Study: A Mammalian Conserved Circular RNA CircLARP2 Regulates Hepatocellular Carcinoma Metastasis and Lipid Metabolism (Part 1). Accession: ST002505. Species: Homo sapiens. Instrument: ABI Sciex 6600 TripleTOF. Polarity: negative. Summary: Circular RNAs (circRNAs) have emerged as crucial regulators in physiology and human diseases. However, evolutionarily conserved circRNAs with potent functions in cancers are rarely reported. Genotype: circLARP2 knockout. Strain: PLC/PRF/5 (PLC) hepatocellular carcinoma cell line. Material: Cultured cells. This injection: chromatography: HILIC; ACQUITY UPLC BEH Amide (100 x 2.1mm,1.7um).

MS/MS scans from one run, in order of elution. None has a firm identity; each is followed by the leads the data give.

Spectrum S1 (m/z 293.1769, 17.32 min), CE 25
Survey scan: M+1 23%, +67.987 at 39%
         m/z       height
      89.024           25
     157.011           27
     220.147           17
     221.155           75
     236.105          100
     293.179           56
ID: Candidate ion formulas, none certain: C17H25O4- (score 0.89, explains 69%). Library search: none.

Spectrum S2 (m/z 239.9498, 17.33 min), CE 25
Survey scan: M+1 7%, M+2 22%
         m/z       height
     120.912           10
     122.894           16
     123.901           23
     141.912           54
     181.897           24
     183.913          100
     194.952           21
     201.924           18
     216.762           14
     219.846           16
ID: Likely inorganic or metal-containing ion.

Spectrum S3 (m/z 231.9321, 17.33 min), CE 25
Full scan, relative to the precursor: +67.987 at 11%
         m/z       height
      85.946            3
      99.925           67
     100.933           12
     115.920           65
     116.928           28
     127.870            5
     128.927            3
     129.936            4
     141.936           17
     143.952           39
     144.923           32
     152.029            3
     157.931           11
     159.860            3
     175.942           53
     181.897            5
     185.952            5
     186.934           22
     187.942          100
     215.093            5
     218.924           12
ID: Likely inorganic or metal-containing ion.

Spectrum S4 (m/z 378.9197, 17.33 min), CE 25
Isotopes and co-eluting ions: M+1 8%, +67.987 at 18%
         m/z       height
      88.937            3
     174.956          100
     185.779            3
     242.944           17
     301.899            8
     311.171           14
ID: Likely inorganic or metal-containing ion.

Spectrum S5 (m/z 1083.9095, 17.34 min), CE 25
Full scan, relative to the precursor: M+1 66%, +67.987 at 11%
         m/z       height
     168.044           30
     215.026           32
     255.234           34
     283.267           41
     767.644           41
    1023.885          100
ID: Likely formula C62H123N2O7P ([M+HCOO]-, ion C63H124N2O9P-).
Assigned peaks: 168.044: C4H11NO4P-; 255.234: C16H31O2-; 1023.885: C61H120N2O7P- (C2H4O2 lost)

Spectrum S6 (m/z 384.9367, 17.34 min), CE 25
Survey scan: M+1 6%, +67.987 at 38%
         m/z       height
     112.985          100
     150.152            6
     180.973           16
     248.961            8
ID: Probably not a sample metabolite as such: salt cluster ion, C6O6F9Na2-.

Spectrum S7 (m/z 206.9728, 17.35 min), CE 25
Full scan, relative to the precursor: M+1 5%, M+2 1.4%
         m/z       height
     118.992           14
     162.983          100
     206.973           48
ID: Likely inorganic or metal-containing ion.

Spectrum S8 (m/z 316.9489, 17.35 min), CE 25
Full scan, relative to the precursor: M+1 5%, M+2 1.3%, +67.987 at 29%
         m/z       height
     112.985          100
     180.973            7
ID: Probably not a sample metabolite as such: salt cluster ion, C5HO6F6Na2-.

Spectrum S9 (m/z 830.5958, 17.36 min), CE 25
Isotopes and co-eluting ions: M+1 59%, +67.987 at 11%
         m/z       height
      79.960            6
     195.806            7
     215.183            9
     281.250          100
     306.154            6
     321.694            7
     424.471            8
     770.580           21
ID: Likely the lipid PC 36:2 (C44H84NO8P, [M+HCOO]-).
Assigned peaks: 281.250: C18H33O2-

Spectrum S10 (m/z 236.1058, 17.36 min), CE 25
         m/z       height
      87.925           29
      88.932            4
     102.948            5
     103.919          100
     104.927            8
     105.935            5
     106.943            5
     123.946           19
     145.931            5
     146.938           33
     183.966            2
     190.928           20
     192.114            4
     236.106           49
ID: Likely inorganic or metal-containing ion. The spectrum may be mixed.

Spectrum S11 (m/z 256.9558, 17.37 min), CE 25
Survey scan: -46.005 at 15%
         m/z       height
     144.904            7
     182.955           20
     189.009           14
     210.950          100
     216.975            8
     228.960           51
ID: Likely inorganic or metal-containing ion.

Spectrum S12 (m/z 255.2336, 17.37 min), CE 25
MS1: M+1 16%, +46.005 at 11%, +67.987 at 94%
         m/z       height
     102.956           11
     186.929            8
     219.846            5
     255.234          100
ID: Ion formula C16H31O2-; adduct and structure open. A better scan would help confirm this.

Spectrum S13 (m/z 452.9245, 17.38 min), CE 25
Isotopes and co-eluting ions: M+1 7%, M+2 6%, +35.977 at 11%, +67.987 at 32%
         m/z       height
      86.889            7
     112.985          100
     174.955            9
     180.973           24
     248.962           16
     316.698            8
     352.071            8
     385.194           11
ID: Likely inorganic or metal-containing ion.

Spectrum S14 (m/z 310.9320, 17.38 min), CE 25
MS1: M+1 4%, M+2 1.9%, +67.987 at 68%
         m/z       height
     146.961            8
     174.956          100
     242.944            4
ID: Likely inorganic or metal-containing ion.

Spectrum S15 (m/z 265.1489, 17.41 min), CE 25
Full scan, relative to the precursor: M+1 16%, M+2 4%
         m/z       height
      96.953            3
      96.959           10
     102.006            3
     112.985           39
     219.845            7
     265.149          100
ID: Best ion formula, uncertain: C12H25O4S-.

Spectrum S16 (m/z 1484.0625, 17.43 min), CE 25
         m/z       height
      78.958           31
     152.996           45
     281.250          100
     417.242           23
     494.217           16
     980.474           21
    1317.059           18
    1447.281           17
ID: Best ion formula, uncertain: C83H153O17P2-.
Assigned peaks: 78.958: O3P-; 152.996: C3H6O5P-; 281.250: C18H33O2-; 417.242: C21H38O6P-

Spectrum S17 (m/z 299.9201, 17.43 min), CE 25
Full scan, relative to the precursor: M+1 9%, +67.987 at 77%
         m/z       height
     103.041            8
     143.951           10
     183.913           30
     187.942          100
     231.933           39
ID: Likely inorganic or metal-containing ion.

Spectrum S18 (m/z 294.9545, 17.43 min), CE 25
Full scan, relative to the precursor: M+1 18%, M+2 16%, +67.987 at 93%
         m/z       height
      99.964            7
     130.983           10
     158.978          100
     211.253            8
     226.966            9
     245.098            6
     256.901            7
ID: Likely inorganic or metal-containing ion.

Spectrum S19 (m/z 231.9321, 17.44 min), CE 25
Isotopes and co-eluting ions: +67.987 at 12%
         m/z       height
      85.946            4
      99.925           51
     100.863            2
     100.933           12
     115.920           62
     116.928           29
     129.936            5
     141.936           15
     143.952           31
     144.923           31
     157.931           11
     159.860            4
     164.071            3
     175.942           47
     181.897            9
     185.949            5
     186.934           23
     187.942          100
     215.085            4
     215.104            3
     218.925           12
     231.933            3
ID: Likely inorganic or metal-containing ion.

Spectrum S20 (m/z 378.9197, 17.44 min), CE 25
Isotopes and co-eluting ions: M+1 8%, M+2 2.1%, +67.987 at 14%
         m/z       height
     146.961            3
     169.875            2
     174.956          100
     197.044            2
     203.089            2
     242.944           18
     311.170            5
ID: Likely inorganic or metal-containing ion.

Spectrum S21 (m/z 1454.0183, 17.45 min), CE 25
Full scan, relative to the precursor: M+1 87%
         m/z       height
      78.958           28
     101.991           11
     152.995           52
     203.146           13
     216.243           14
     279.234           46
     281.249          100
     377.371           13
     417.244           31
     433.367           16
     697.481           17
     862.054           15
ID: Likely formula C81H148O17P2 ([M-H]-, ion C81H147O17P2-). Likely class: Glycerophospholipids.
Assigned peaks: 152.995: C3H6O5P-; 279.234: C18H31O2-; 281.249: C18H33O2-

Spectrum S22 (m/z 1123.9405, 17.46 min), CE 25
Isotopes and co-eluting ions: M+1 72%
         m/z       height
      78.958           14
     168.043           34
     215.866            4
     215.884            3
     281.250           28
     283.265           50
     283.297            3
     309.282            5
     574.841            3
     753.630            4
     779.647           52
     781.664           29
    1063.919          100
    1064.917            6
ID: Best ion formula, uncertain: C66H128N2O9P-.
Assigned peaks: 168.043: C4H11NO4P-; 283.265: C18H35O2-; 309.282: C20H37O2-; 753.630: C44H86N2O5P-; 779.647: C46H88N2O5P-; 1063.919: C64H124N2O7P- (C2H4O2 lost)
Ranked candidates for C65H127N2O7P [M+HCOO]-: CCCCCCCCC=CCCCCCCCCCCCCCC(=O)NC(COP(=O)([O-])OCC[N+](C)(C)C)C(C=CCCCCCCCCCCCCC)OC(=O)CCCCCCCCCCCCCCCCC 0.11; CCCCCCCCC=CCCCCCCCCCCCCCCCC(=O)NC(COP(=O)([O-])OCC[N+](C)(C)C)C(C=CCCCCCCCCCCC)OC(=O)CCCCCCCCCCCCCCCCC 0.08; something else 0.81
